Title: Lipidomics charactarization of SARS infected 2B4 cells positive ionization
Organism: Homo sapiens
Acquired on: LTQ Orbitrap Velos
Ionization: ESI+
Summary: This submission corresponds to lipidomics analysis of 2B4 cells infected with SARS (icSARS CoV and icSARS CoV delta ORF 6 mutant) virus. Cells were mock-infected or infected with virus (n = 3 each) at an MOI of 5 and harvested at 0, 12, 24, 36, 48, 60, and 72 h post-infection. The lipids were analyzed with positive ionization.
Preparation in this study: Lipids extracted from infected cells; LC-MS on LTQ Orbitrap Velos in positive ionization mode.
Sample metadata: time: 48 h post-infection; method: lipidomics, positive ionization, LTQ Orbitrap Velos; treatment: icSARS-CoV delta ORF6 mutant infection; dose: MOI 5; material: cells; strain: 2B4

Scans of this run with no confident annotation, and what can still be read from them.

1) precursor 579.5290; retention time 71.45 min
strong (>30%): 95.0848 [C7H11+] 109.1004 [C8H13+] 579.5292 [precursor]
medium (5-30%): 97.1004 [C7H13+] 111.1160 [C8H15+] 123.1158 [C9H15+] 137.1312 [C10H17+] 151.1464 [C11H19+] 239.2350 [C16H31O+] 267.2663 [C18H35O+]
weak (<5%): 92.0207 98.8965 116.0495 181.7796 237.2756 377.0982 413.3293 467.2838
Ion formula probably C37H71O4+.

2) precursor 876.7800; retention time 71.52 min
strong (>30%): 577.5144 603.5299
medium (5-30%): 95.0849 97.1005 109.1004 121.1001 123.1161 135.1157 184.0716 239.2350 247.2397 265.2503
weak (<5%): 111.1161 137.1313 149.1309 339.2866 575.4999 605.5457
Fragments with one fitting formula: 135.1157 C10H15+, 123.1161 C9H15+, 121.1001 C9H13+, 109.1004 C8H13+, 97.1005 C7H13+, 95.0849 C7H11+. No formula scored well. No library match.

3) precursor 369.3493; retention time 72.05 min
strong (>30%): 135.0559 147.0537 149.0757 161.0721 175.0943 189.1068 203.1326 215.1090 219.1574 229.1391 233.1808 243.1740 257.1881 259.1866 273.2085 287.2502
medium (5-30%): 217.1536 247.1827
The ion is C27H45+. This scan alone may not settle the call. Some main peaks are unassigned, so the spectrum may be mixed.

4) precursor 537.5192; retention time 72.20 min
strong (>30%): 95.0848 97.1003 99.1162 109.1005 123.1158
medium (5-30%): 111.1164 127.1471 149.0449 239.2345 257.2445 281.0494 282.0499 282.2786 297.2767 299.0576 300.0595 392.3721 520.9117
Fragments with one fitting formula: 127.1471 C9H19+, 123.1158 C9H15+, 111.1164 C8H15+, 109.1005 C8H13+, 99.1162 C7H15+, 97.1003 C7H13+, 95.0848 C7H11+. No formula scored well. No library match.

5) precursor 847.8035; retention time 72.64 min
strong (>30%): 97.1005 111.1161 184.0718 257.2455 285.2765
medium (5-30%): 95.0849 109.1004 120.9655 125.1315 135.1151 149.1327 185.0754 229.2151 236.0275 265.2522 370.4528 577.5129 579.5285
Fragments with one fitting formula: 135.1151 C10H15+, 125.1315 C9H17+, 111.1161 C8H15+, 109.1004 C8H13+, 97.1005 C7H13+, 95.0849 C7H11+. No formula scored well. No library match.

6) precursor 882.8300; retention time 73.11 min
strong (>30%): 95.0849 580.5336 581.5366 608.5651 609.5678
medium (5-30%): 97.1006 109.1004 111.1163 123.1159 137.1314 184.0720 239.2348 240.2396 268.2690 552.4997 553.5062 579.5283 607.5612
Ion formula probably C55H110NO6+. The selected precursor is its M+2 isotope peak.

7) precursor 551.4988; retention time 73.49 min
strong (>30%): 95.0849 [C7H11+] 109.1003 [C8H13+] 123.1159 [C9H15+] 551.4987 [precursor]
medium (5-30%): 97.1005 [C7H13+] 111.1158 [C8H15+] 137.1312 [C10H17+] 151.1473 [C11H19+] 221.2247 [C16H29+] 239.2350 [C16H31O+] 383.1365 439.1999 495.2606
weak (<5%): 125.1320 [C9H17+] 165.1625 [C12H21+]
The ion is C35H67O4+. Class: Glycerolipids.

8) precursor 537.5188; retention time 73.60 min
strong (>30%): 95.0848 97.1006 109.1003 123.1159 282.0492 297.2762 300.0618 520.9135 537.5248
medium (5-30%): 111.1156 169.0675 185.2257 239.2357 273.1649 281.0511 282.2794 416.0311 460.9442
Formula candidates: C35H69O3+ 0.51. Top candidate: [M+H]+ of C35H68O3. If C35H69O3+: fragments: 297.2762 C19H37O2+, 239.2357 C16H31O+, 185.2257 C13H29+, 123.1159 C9H15+, 111.1156 C8H15+, 109.1003 C8H13+, 97.1006 C7H13+, 95.0848 C7H11+. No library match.

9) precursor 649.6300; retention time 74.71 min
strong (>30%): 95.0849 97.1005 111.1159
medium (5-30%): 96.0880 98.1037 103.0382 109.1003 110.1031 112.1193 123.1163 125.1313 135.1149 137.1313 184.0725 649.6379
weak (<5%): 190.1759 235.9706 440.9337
Fragments with one fitting formula: 137.1313 C10H17+, 125.1313 C9H17+, 123.1163 C9H15+, 111.1159 C8H15+, 109.1003 C8H13+, 103.0382 C4H7O3+, 97.1005 C7H13+, 95.0849 C7H11+. No formula scored well. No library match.

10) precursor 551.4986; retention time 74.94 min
strong (>30%): 95.0849 [C7H11+] 109.1003 [C8H13+] 495.2612 551.4986 [precursor]
medium (5-30%): 97.1006 [C7H13+] 111.1158 [C8H15+] 123.1158 [C9H15+] 125.1318 [C9H17+] 137.1313 [C10H17+] 151.1466 [C11H19+] 221.2238 [C16H29+] 239.2349 [C16H31O+] 383.1380 439.1999
weak (<5%): 148.8448 165.1608 203.0832 317.8465
The ion is C35H67O4+. Class: Glycerolipids.

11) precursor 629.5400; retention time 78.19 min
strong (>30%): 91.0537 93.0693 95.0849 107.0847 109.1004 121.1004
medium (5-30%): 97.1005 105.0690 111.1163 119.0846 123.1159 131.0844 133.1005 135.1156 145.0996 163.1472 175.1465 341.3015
Fragments with one fitting formula: 163.1472 C12H19+, 145.0996 C11H13+, 135.1156 C10H15+, 133.1005 C10H13+, 131.0844 C10H11+, 123.1159 C9H15+, 121.1004 C9H13+, 119.0846 C9H11+, 111.1163 C8H15+, 109.1004 C8H13+, 107.0847 C8H11+, 105.0690 C8H9+, 97.1005 C7H13+, 95.0849 C7H11+, 93.0693 C7H9+, 91.0537 C7H7+. Possible markers: 91.0537 (benzyl or tropylium). No formula scored well. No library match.
